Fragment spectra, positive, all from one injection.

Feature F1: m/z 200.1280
    70.066	157 C4H8N+
    72.081	82 C4H10N+
    84.081	269 C5H10N+
    86.060	171 C4H8NO+
    86.097	128 C5H12N+
    87.044	142 C4H7O2+
    98.060	104 C5H8NO+
    98.097	197 C6H12N+
    110.060	68 C6H8NO+ loss of C4H10O2
    122.060	78 C7H8NO+ loss of C3H10O2
    126.091	114 C7H12NO+ loss of C3H6O2
    128.071	132 C6H10NO2+ loss of C4H8O
    135.055	117
    136.076	158 C8H10NO+ loss of C2H8O2
    137.071	80
    138.055	94 C7H8NO2+ loss of C3H10O
    140.070	97 C7H10NO2+ loss of C3H8O
    140.107	124 C8H14NO+ loss of C2H4O2
    142.086	123 C7H12NO2+ loss of C3H6O
    142.123	76 C8H16NO+ loss of C2H2O2
    153.066	200
    154.071	85
    154.086	303 C8H12NO2+ loss of C2H6O
    154.098	164
    154.122	261 C9H16NO+ loss of CH2O2
    155.082	70
    156.066	75 C7H10NO3+ loss of C3H8
    163.086	102
    164.071	108
    181.097	188
    182.045	346
    182.081	414
    182.092	79
    182.095	120 C10H14O3+•
    182.117	207 C10H16NO2+ loss of H2O
    200.128	1000 C10H18NO3+ precursor
Assignment: Likely formula C10H17NO3 ([M+H]+, ion C10H18NO3+). Estimated probability 0.75. Eluted at 0.4 min.

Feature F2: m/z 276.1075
    70.065	32
    72.081	30
    81.034	28
    84.045	252 C4H6NO+
    84.081	62 C5H10N+
    86.096	105 C5H12N+
    88.039	51 C3H6NO2+
    96.044	50 C5H6NO+
    97.028	51 C5H5O2+
    98.060	87 C5H8NO+
    100.076	24
    101.060	26
    109.028	42 C6H5O2+
    126.055	476 C6H8NO2+
    127.039	44 C6H7O3+
    127.059	29
    130.086	34
    132.102	55 C6H14NO2+
    138.055	1000 C7H8NO2+
    138.092	46 C8H12NO+
    139.059	28
    144.066	218 C6H10NO3+
    144.102	44 C7H14NO2+
    146.093	22
    159.028	45
    161.067	22
    168.066	134 C8H10NO3+
    186.076	79 C8H12NO4+ loss of C3H6O3
    212.128	45
    214.049	24
    216.123	118
    230.139	175
    240.122	26
    258.040	25
    258.108	22
    258.133	168
Assignment: Likely N-Acetylmuramic Acid, CC(=O)NC1C(O)OC(CO)C(O)C1OC(C)C(=O)O (C11H19NO8, [M+H-H2O]+). Estimated probability 0.70. Eluted at 0.4 min.
Possible structures (probability): 0.70 N-Acetylmuramic Acid, CC(=O)NC1C(O)OC(CO)C(O)C1OC(C)C(=O)O as [M+H-H2O]+; 0.17 CC(O)=NC1C2OCC(O2)C(O)C1OC(C)C(=O)O as [M+H]+; 0.13 something else

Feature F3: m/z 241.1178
    55.055	99 C4H7+
    65.969	31
    82.065	52 C5H8N+
    83.049	66 C5H7O+
    84.045	37 C4H6NO+
    84.081	118 C5H10N+
    87.044	110 C4H7O2+
    96.059	36
    100.076	74 C5H10NO+
    101.060	334 C5H9O2+
    105.857	47
    123.055	38 C6H7N2O+
    123.113	47
    124.039	139 C6H6NO2+
    134.060	83 C8H8NO+
    138.055	55 C7H8NO2+
    140.034	111 C6H6NO3+
    140.070	113 C7H10NO2+
    141.037	68
    142.050	108 C6H8NO3+ loss of C5H9NO
    150.055	47 C8H8NO2+ loss of C3H9NO2
    152.071	292 C8H10NO2+ loss of C3H7NO2
    154.086	43 C8H12NO2+ loss of C3H5NO2
    155.082	66 C7H11N2O2+ loss of C4H6O2
    178.086	50 C10H12NO2+ loss of CH5NO2
    182.040	502
    194.081	55 C10H12NO3+ loss of CH5NO
    195.085	54
    195.113	100 C10H15N2O2+ loss of CH2O2
    196.096	70
    198.784	42
    198.854	44
    223.108	86 C11H15N2O3+ loss of H2O
    224.092	105 C11H14NO4+ loss of NH3
    241.118	1000 C11H17N2O4+ precursor
Assignment: Ion formula C11H17N2O4+; adduct and structure open. Estimated probability 0.91. Eluted at 0.4 min.

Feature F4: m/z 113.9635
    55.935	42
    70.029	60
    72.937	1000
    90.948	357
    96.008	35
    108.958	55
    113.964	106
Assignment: Reads as iron adduct ion (FeC2H4NO+). Estimated probability 0.97. Eluted at 0.4 min.

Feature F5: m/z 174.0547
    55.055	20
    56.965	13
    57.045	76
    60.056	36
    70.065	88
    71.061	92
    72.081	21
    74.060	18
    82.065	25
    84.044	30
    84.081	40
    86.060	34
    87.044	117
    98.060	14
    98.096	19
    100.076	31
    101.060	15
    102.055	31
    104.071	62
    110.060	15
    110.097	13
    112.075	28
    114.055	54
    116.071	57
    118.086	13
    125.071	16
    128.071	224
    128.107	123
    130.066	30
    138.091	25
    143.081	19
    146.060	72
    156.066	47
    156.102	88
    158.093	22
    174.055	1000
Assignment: Likely formula C10H7NO2 ([M+H]+, ion C10H8NO2+). Eluted at 0.4 min.

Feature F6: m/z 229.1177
    70.065	126 C4H8N+
    72.081	147 C4H10N+
    84.045	130 C4H6NO+
    84.081	44 C5H10N+
    86.060	47 C4H8NO+
    87.044	167 C4H7O2+
    94.065	49 C6H8N+
    98.060	44 C5H8NO+
    101.059	82 C5H9O2+
    102.055	70 C4H8NO2+
    111.056	45 C5H7N2O+
    112.086	50
    116.070	48 C5H10NO2+
    118.086	109 C5H12NO2+
    126.091	65 C7H12NO+
    128.070	52 C6H10NO2+
    138.092	50 C8H12NO+ loss of C2H5NO3
    142.050	59 C6H8NO3+ loss of C4H9NO
    142.086	80 C7H12NO2+ loss of C3H5NO2
    165.102	79 C9H13N2O+ loss of CH2O2 + H2O
    166.086	83 C9H12NO2+ loss of CH5NO2
    168.101	48 C9H14NO2+ loss of CH3NO2
    170.081	57 C8H12NO3+ loss of C2H5NO
    170.118	50 C9H16NO2+ loss of CHNO2
    175.086	70 C10H11N2O+ loss of 3 H2O
    182.081	51 C9H12NO3+ loss of CH5NO
    182.117	67
    183.113	336 C9H15N2O2+ loss of CH2O2
    184.060	175 C8H10NO4+ loss of C2H7N
    184.096	54 C9H14NO3+ loss of CH3NO
    193.097	158 C10H13N2O2+ loss of 2 H2O
    194.081	49 C10H12NO3+ loss of H2O + NH3
    198.088	50
    211.108	227 C10H15N2O3+ loss of H2O
    212.092	137 C10H14NO4+ loss of NH3
    229.118	1000 C10H17N2O4+ precursor
Assignment: Likely formula C10H16N2O4 ([M+H]+, ion C10H17N2O4+). Class: Carboxylic acids and derivatives. Estimated probability 0.84. Eluted at 0.4 min.

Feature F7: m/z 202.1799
    55.055	16
    62.060	186 C2H8NO+
    70.065	47 C4H8N+
    74.060	20
    81.070	17
    82.014	17
    84.081	38 C5H10N+
    85.028	24 C4H5O2+
    85.065	33 C5H9O+
    86.060	25 C4H8NO+
    86.096	26 C5H12N+
    87.044	44 C4H7O2+
    100.024	78
    100.076	71 C5H10NO+
    101.060	85 C5H9O2+
    102.091	537 C5H12NO+
    116.071	22 C5H10NO2+ loss of C6H14
    118.035	19
    118.087	39 C5H12NO2+ loss of C6H12
    123.117	27 C9H15+ loss of C2H9NO2
    128.070	68
    142.086	312
    142.123	18
    146.117	20
    156.066	32
    156.102	60
    156.975	30
    174.985	17
    178.970	41
    179.980	35
    179.991	50
    184.096	45
    184.110	72
    184.133	32
    197.992	34
    202.180	1000 C11H24NO2+ precursor
Assignment: Tentatively 4-Hydroxy-1-(2-hydroxyethyl)-2,2,6,6-tetramethylpiperidine, CC1(C)CC(O)CC(C)(C)N1CCO or a related isomer (C11H23NO2, [M+H]+). Estimated probability 0.68. Eluted at 0.4 min.
Possible structures for C11H23NO2 [M+H]+ (probability): 0.42 4-Hydroxy-1-(2-hydroxyethyl)-2,2,6,6-tetramethylpiperidine, CC1(C)CC(O)CC(C)(C)N1CCO; 0.07 1-(2-hydroxyethyl)-2,2,5,5-tetramethylpiperidin-4-ol, CC1(C)CN(CCO)C(C)(C)CC1O; 0.03 2,2-diethyl-1-hydroxy-6,6-dimethylpiperidin-4-ol, CCC1(CC)CC(O)CC(C)(C)N1O; 0.03 1-hydroxy-2,2,6-trimethyl-6-propylpiperidin-4-ol, CCCC1(C)CC(O)CC(C)(C)N1O; 0.45 something else

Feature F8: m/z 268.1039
    136.062	1000 C5H6N5+ protonated adenine
    137.066	24
    150.055	182 C8H8NO2+
    151.059	40
    268.102	105 C10H14N5O4+ precursor
Assignment: Likely Adenosine, Nc1ncnc2c1ncn2C1OC(CO)C(O)C1O (C10H13N5O4, [M+H]+). Estimated probability 0.76. Eluted at 0.4 min.
Possible structures for C10H13N5O4 [M+H]+ (probability): 0.76 Adenosine, Nc1ncnc2c1ncn2C1OC(CO)C(O)C1O; 0.24 something else

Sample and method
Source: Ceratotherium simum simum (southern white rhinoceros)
MS platform: Q Exactive
Latitude and longitude as deposited: 32.88 N, 117.23 W
Extract: methanol-water (1:1)
Method: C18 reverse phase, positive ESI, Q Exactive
Setting: zoo
Health: healthy
Sex: female
Material: feces
Dataset: SD Zoo - Rhino fecal samples 2019
Accession: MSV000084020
